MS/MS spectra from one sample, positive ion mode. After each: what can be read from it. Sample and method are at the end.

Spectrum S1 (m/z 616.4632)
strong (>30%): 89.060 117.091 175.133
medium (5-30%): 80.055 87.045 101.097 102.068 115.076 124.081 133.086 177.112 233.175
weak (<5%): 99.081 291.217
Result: Likely PPG (10), CC(O)COC(C)COC(C)COC(C)COC(C)COC(C)COC(C)COC(C)COC(C)COC(C)CO or a close isomer (C30H62O11, [M+NH4]+). (p = 0.90). RT = 9.1 min.
Peak assignments: 87.045 = C4H7O2+ | 89.060 = C4H9O2+ | 99.081 = C6H11O+ | 101.097 = C6H13O+ | 115.076 = C6H11O2+ | 117.091 = C6H13O2+ | 133.086 = C6H13O3+ | 175.133 = C9H19O3+ | 177.112 = C8H17O4+ | 233.175 = C12H25O4+ | 291.217 = C15H31O5+
Chance of each structure for C30H62O11 [M+NH4]+: PPG (10), CC(O)COC(C)COC(C)COC(C)COC(C)COC(C)COC(C)COC(C)COC(C)COC(C)CO 45% | CC(O)COC(C)COC(C)COC(C)COC(C)COCC(C)OCC(C)OCC(C)OCC(C)OCC(C)O 10% | something else 45%

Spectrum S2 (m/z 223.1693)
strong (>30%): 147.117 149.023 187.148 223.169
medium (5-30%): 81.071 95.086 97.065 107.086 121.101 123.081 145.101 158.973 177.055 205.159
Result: Ion formula C14H23O2+; adduct and structure open. (p = 1.00). RT = 9.1 min.
Peak assignments: 81.071 = C6H9+ | 95.086 = C7H11+ | 97.065 = C6H9O+ | 107.086 = C8H11+ | 121.101 = C9H13+ | 123.081 = C8H11O+ | 145.101 = C11H13+ loss of C3H10O2 | 147.117 = C11H15+ loss of C3H8O2 | 187.148 = C14H19+ loss of 2 H2O | 205.159 = C14H21O+ loss of H2O | 223.169 = precursor

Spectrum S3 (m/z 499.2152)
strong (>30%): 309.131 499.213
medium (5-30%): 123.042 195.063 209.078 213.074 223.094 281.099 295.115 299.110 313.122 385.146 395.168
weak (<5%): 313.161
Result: Formula: undetermined. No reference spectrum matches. RT = 9.1 min

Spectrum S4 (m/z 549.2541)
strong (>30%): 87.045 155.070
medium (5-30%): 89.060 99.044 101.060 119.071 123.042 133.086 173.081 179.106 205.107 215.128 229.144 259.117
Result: Likely formula C25H40O13 ([M+H]+, ion C25H41O13+). (p = 0.81). RT = 9.3 min.
Peak assignments: 87.045 = C4H7O2+ | 89.060 = C4H9O2+ | 99.044 = C5H7O2+ | 101.060 = C5H9O2+ | 119.071 = C5H11O3+ | 133.086 = C6H13O3+ | 155.070 = C8H11O3+ | 173.081 = C8H13O4+ | 205.107 = C9H17O5+ | 215.128 = C11H19O4+ | 229.144 = C12H21O4+
Chance of each structure for C25H40O13 [M+H]+: CCC(O)C(=O)OC(CC)C(=O)OC(CC)C(=O)OC(CC)C(=O)OC(CC)C(=O)OC(CC)C(=O)OC 20% | something else 80%

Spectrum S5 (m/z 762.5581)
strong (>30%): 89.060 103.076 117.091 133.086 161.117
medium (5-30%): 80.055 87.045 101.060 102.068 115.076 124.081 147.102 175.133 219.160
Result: Fragments with one fitting formula: 161.117 C8H17O3+, 147.102 C7H15O3+, 133.086 C6H13O3+, 117.091 C6H13O2+, 115.076 C6H11O2+, 103.076 C5H11O2+, 101.060 C5H9O2+, 89.060 C4H9O2+, 87.045 C4H7O2+. Formula: undetermined. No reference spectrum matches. RT = 9.4 min

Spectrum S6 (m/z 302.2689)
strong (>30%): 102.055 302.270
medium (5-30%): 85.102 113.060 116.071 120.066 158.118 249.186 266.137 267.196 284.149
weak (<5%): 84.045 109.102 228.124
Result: Likely CCCCCCCCCCCCCNC(C(=O)O)C(C)O or a close isomer (C17H35NO3, [M+H]+). (p = 0.73). RT = 9.4 min.
Peak assignments: 84.045 = C4H6NO+ | 85.102 = C6H13+ | 102.055 = C4H8NO2+ | 113.060 = C6H9O2+ | 116.071 = C5H10NO2+ | 120.066 = C4H10NO3+ | 158.118 = C8H16NO2+ | 302.270 = precursor
Chance of each structure for C17H35NO3 [M+H]+: CCCCCCCCCCCCCNC(C(=O)O)C(C)O 31% | CCCCCCCCCCCC(C)NC(C(=O)O)C(C)O (in silico) 4% | something else 65%

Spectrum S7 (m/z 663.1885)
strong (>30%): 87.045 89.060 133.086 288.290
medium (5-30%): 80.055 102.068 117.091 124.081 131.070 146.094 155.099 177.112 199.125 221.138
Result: Fragments with one fitting formula: 133.086 C6H13O3+, 131.070 C6H11O3+, 117.091 C6H13O2+, 89.060 C4H9O2+, 87.045 C4H7O2+. Formula: undetermined. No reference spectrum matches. RT = 9.4 min

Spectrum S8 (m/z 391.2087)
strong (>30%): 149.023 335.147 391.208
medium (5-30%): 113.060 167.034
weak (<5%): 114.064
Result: Likely formula C20H32O6 ([M+Na]+, ion C20H32NaO6+). (p = 0.79). RT = 9.4 min.
Peak assignments: 113.060 = C6H9O2+ | 149.023 = C8H5O3+ | 167.034 = C8H7O4+ | 335.147 = C16H24NaO6+ loss of C4H8 | 391.208 = precursor

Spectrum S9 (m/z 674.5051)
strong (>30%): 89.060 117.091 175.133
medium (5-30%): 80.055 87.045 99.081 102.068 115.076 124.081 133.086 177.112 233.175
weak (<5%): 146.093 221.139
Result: [M+NH4]+ of C33H68O12; best candidate, uncertain: PPG (11), CC(O)COC(C)COC(C)COC(C)COC(C)COC(C)COC(C)COC(C)COC(C)COC(C)COC(C)CO. (p = 0.67). RT = 9.5 min.
Peak assignments: 87.045 = C4H7O2+ | 89.060 = C4H9O2+ | 99.081 = C6H11O+ | 115.076 = C6H11O2+ | 117.091 = C6H13O2+ | 133.086 = C6H13O3+ | 175.133 = C9H19O3+ | 177.112 = C8H17O4+ | 221.139 = C10H21O5+ | 233.175 = C12H25O4+
Chance of each structure for C33H68O12 [M+NH4]+: PPG (11), CC(O)COC(C)COC(C)COC(C)COC(C)COC(C)COC(C)COC(C)COC(C)COC(C)COC(C)CO 67% | something else 33%

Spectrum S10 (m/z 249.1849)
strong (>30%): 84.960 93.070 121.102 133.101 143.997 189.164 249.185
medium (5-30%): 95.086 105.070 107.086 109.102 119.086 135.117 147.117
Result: Ion formula C16H25O2+; adduct and structure open. (p = 1.00). RT = 9.5 min.
Peak assignments: 93.070 = C7H9+ | 95.086 = C7H11+ | 105.070 = C8H9+ | 107.086 = C8H11+ | 109.102 = C8H13+ | 119.086 = C9H11+ | 121.102 = C9H13+ | 133.101 = C10H13+ | 135.117 = C10H15+ | 147.117 = C11H15+ | 189.164 = C14H21+ loss of C2H4O2 | 249.185 = precursor

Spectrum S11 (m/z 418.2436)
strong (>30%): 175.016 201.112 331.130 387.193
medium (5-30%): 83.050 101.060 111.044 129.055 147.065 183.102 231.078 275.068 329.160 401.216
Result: Ion formula C20H36NO8+; adduct and structure open. Much of the strong signal is not assigned to this ion. RT = 9.5 min

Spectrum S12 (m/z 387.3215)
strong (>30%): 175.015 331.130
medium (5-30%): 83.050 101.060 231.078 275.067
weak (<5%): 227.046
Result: Fragments with one fitting formula: 101.060 C5H9O2+, 83.050 C5H7O+. Formula: undetermined. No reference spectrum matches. RT = 9.5 min

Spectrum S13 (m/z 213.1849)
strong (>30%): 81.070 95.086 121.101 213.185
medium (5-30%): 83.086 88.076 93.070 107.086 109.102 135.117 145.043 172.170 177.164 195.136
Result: Likely formula C13H24O2 ([M+H]+, ion C13H25O2+). (p = 0.87). RT = 9.5 min.
Peak assignments: 81.070 = C6H9+ | 83.086 = C6H11+ | 93.070 = C7H9+ | 95.086 = C7H11+ | 107.086 = C8H11+ | 109.102 = C8H13+ | 135.117 = C10H15+ loss of C3H10O2 | 177.164 = C13H21+ loss of 2 H2O | 213.185 = precursor

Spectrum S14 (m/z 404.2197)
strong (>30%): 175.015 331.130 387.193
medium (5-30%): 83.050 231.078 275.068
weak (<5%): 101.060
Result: Reads as metal adduct ion. (p = 0.57). RT = 9.6 min

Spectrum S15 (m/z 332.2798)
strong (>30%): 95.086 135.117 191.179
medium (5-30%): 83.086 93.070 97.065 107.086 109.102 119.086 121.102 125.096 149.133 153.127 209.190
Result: Likely formula C18H34O4 ([M+NH4]+, ion C18H38NO4+). (p = 0.89). RT = 9.6 min.
Peak assignments: 83.086 = C6H11+ | 93.070 = C7H9+ | 95.086 = C7H11+ | 97.065 = C6H9O+ | 107.086 = C8H11+ | 109.102 = C8H13+ | 119.086 = C9H11+ | 121.102 = C9H13+ | 125.096 = C8H13O+ | 135.117 = C10H15+ | 149.133 = C11H17+ | 153.127 = C10H17O+
Chance of each structure for C18H34O4 [M+NH4]+: CC(C)CC(C)(C#CC(C)(CC(C)C)OCCO)OCCO 29% | something else 71%

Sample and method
Species: Pseudo-nitzschia delicatissima
MS platform: Q Exactive
Run details: material: cell extract; extract: 20% methanol; method: Q Exactive, positive mode, top5 DDA
Data set: Pseudonitzschia Cell Extracts 191228
Keywords: Pseudo-Nitzschia, Metabolomics, GNPS
MassIVE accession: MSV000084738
